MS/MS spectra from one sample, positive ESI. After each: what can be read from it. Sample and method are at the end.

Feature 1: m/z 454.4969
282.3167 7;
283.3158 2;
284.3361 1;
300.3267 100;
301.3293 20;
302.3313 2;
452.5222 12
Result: Best ion formula, uncertain: C30H64NO+. (p = 0.81). It comes off at 562 s.
Peak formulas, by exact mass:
  282.3167 C19H40N+
  300.3267 C19H42NO+

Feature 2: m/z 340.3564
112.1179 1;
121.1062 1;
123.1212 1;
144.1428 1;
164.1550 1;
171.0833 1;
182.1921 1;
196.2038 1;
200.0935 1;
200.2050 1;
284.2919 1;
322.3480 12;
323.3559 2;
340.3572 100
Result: Best ion formula, uncertain: C22H46NO+. (p = 0.83). It comes off at 562 s.
Peak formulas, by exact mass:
  182.1921 C12H24N+
  322.3480 C22H44N+
  340.3572 C22H46NO+ (precursor)

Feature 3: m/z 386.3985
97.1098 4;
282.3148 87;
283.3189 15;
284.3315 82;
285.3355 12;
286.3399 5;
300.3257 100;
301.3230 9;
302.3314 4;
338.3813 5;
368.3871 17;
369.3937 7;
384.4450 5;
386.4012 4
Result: C24H52NO2+; most likely C24H51NO2 as [M+H]+. No structure assigned. (p = 0.72). It comes off at 562 s.
Peak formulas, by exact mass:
  282.3148 C19H40N+
  284.3315 C19H42N+
  300.3257 C19H42NO+
  338.3813 C23H48N+
  386.4012 C24H52NO2+ (precursor)

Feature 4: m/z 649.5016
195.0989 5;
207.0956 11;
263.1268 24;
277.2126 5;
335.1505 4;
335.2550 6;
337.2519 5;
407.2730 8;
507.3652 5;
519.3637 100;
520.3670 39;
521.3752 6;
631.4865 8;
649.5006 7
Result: Best ion formula, uncertain: C37H70NaO7+. This scan alone may not settle the call. It comes off at 566 s.

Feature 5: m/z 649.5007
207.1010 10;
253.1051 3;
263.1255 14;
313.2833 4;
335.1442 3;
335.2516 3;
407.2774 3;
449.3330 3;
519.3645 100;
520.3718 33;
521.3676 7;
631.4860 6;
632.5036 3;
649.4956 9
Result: Best ion formula, uncertain: C37H70NaO7+. This scan alone may not settle the call. (p = 0.76). It comes off at 567 s.
Peak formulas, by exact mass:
  207.1010 C10H16NaO3+
  263.1255 C13H20NaO4+
  519.3645 C29H52NaO6+

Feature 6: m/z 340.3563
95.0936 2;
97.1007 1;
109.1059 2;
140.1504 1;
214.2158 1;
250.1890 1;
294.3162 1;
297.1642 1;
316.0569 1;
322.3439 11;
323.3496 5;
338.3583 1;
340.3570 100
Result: The ion is C22H46NO+. This scan alone may not settle the call. It comes off at 568 s.

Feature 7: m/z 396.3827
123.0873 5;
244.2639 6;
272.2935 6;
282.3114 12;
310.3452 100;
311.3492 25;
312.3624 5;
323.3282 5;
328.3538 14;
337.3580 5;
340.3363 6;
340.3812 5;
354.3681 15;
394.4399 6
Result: Best ion formula, uncertain: C25H50NO2+. This scan alone may not settle the call. It comes off at 577 s.

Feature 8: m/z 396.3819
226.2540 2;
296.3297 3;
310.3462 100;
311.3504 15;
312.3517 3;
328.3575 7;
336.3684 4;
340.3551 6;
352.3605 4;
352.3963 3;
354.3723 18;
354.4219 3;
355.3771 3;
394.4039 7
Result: Best ion formula, uncertain: C25H50NO2+. This scan alone may not settle the call. (p = 0.82). It comes off at 579 s.
Peak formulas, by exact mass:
  310.3462 C21H44N+
  328.3575 C21H46NO+
  352.3605 C23H46NO+
  354.3723 C23H48NO+

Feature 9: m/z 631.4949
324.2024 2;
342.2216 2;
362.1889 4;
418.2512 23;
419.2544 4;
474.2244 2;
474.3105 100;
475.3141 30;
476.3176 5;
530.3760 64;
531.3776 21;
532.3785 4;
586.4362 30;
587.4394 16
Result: Best ion formula, uncertain: C37H68NaO6+. This scan alone may not settle the call. Some main peaks are unassigned, so the spectrum may be mixed. It comes off at 580 s.

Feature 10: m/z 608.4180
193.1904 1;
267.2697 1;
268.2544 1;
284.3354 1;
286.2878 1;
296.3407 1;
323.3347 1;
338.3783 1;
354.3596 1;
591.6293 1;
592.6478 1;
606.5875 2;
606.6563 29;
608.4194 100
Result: Best ion formula, uncertain: C36H60NNaO3P+. Another ion of the same compound would help confirm this. It comes off at 581 s.

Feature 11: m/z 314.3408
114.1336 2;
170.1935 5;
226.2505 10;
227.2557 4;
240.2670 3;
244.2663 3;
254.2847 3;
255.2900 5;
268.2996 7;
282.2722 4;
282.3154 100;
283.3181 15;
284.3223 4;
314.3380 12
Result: Tentative formulas, best first: C20H44NO+, score 0.48. Mass differences fit CH4O to 282.3154. It comes off at 584 s.

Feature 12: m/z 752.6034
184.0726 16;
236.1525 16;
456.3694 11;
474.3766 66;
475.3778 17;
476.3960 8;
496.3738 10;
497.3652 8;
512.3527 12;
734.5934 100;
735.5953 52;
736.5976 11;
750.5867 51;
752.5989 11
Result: Best ion formula, uncertain: C44H82NO8+. The call may need more than this one scan. (p = 0.51). It comes off at 587 s.
Peak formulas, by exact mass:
  184.0726 C9H12O4+•
  236.1525 C10H22NO5+
  456.3694 C26H50NO5+
  474.3766 C30H50O4+•
  476.3960 C26H54NO6+
  734.5934 C44H80NO7+
  752.5989 C44H82NO8+ (precursor)

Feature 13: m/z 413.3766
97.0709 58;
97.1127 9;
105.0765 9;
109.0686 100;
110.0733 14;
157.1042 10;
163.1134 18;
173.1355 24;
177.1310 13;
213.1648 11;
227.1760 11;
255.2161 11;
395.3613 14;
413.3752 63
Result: By mass alone: 163.1134 C11H15O+. It comes off at 588 s.

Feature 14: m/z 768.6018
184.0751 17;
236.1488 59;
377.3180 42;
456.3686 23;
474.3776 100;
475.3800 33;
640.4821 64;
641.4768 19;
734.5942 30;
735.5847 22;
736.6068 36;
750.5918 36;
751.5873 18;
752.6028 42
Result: No confident match or formula. It comes off at 588 s.

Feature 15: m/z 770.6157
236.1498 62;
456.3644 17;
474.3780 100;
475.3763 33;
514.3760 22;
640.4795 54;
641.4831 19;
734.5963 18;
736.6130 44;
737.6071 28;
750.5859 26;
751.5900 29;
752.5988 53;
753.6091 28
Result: Mass differences fit 2 H2O to 734.5963. It comes off at 592 s.

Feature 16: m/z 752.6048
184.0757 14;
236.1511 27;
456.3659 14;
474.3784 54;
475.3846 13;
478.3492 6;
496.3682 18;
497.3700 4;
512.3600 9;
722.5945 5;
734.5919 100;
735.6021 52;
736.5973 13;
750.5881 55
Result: Tentative formulas, best first: C44H82NO8+, score 0.87. If right, neutral C44H81NO8, [M+H]+. Assuming C44H82NO8+: fragment formulas: 734.5919 C44H80NO7+, 722.5945 C43H80NO7+, 512.3600 C28H50NO7+, 496.3682 C28H50NO6+, 474.3784 C26H52NO6+, 236.1511 C10H22NO5+, 184.0757 C12H10NO+. It comes off at 593 s.

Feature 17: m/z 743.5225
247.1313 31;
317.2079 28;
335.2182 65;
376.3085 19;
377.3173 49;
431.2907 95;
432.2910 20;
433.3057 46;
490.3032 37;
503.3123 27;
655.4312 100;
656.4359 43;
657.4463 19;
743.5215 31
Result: Tentative formulas, best first: C43H71N2O8+, score 0.11. It comes off at 596 s.

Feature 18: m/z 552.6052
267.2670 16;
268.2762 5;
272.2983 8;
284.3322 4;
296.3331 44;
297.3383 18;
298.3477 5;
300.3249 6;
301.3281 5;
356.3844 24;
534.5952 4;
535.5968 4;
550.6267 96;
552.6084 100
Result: Best ion formula, uncertain: C37H78NO+. It comes off at 601 s.

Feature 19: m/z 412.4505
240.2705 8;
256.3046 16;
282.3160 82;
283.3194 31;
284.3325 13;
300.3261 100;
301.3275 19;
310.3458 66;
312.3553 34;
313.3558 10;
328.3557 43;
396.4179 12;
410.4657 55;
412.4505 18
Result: Best ion formula, uncertain: C27H58NO+. This scan alone may not settle the call. It comes off at 603 s.

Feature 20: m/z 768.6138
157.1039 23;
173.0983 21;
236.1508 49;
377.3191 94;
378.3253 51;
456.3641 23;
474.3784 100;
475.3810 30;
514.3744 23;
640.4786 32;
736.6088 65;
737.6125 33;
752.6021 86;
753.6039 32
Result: Best ion formula, uncertain: C48H82NO6+. This scan alone may not settle the call. (p = 0.69). It comes off at 612 s.
Peak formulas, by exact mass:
  173.0983 C12H13O+
  236.1508 C10H22NO5+
  378.3253 C20H44NO5+
  456.3641 C30H48O3+•
  474.3784 C26H52NO6+
  752.6021 C48H80O6+•

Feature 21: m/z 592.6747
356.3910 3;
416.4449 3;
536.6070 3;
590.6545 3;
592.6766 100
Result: Best ion formula, uncertain: C41H86N+. It comes off at 614 s.

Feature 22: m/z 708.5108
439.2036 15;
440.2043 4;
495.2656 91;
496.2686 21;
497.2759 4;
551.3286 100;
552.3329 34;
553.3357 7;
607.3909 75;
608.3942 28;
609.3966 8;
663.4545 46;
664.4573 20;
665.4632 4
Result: Tentative formulas, best first: C37H75NO9P+, score 0.10. Mass differences fit C2H7N to 663.4545. It comes off at 616 s.

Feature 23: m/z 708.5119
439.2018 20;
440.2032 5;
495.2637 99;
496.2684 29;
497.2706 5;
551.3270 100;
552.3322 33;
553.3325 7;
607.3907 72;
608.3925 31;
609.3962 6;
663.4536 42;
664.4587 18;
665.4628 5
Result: Tentative formulas, best first: C37H75NO9P+, score 0.10. It comes off at 617 s.

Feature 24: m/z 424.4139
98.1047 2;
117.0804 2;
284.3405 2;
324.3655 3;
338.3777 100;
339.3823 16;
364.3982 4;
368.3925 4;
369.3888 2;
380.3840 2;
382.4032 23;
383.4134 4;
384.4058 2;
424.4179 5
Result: Best ion formula, uncertain: C27H54NO2+. This scan alone may not settle the call. (p = 0.74). It comes off at 617 s.
Peak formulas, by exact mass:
  338.3777 C23H48N+
  364.3982 C25H50N+
  424.4179 C27H54NO2+ (precursor)

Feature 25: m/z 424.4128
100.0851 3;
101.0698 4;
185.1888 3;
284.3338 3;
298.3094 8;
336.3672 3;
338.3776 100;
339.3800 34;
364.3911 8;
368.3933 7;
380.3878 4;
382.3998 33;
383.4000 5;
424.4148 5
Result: Best ion formula, uncertain: C27H54NO2+. This scan alone may not settle the call. (p = 0.77). It comes off at 619 s.
Peak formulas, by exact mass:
  338.3776 C23H48N+
  368.3933 C24H50NO+
  380.3878 C25H50NO+
  424.4148 C27H54NO2+ (precursor)

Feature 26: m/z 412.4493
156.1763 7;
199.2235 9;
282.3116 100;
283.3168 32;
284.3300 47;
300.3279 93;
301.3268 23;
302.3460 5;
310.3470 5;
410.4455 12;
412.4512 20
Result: Best ion formula, uncertain: C27H58NO+. This scan alone may not settle the call. Some main peaks are unassigned, so the spectrum may be mixed. It comes off at 619 s.

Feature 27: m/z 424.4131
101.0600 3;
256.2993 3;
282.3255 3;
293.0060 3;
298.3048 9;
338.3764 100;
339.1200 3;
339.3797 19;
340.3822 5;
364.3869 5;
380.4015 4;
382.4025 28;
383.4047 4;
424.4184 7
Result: Best ion formula, uncertain: C27H54NO2+. This scan alone may not settle the call. It comes off at 620 s.

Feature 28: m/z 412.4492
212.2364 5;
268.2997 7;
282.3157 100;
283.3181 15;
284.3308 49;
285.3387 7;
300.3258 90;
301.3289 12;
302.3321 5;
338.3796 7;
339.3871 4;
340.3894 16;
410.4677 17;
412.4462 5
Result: Best ion formula, uncertain: C27H58NO+. This scan alone may not settle the call. (p = 0.72). It comes off at 623 s.
Peak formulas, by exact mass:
  268.2997 C18H38N+
  282.3157 C19H40N+
  284.3308 C19H42N+
  300.3258 C19H42NO+
  338.3796 C23H48N+

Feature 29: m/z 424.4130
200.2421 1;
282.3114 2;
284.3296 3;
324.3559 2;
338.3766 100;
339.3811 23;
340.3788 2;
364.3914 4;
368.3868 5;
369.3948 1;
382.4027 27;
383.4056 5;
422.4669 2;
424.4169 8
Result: Best ion formula, uncertain: C27H54NO2+. This scan alone may not settle the call. It comes off at 624 s.

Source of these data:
Source: Trachymyrmex septentrionalis fungus garden with Trichoderma
Instrument: impact
Sample: material: fungus garden; extract: dichloromethane-methanol 2:1
Title: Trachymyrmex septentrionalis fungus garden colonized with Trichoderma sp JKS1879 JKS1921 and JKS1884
